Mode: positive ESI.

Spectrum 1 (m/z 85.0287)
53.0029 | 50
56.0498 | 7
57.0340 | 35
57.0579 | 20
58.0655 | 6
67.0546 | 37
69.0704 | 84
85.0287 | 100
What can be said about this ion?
Precursor loses CO to 57.0340, CH4O to 53.0029. By mass alone: 57.0340 C3H5O+. No formula scored well. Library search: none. The spectrum may be mixed. tR 3.6 min. Collision energy 30.

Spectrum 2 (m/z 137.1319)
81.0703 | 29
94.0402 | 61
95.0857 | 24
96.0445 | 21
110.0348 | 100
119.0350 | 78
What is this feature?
Tentative composition C10H17+. The spectrum may be mixed. tR 3.6 min. Collision energy 30.

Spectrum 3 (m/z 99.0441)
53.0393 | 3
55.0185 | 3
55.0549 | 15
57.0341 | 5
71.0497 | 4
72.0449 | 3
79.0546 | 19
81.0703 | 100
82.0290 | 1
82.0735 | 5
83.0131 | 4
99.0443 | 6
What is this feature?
C5H7O2+; most likely C5H6O2 as [M+H]+. No structure assigned. Some main peaks are unassigned, so the spectrum may be mixed. The spectrum may be mixed. tR 3.6 min. Collision energy 30.

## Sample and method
Source: Homo sapiens
Run details: treatment: nicotinamide 10 mM for 6 h, then pyruvate deprivation; method: positive mode, HSS T3 reversed phase; material: colorectal cancer cells; time: 72 h pyruvate deprivation; strain: RKO; chromatography: Reversed phase; ACQUITY UPLC HSS T3 (100 x 2.1mm,1.8um)
Dataset: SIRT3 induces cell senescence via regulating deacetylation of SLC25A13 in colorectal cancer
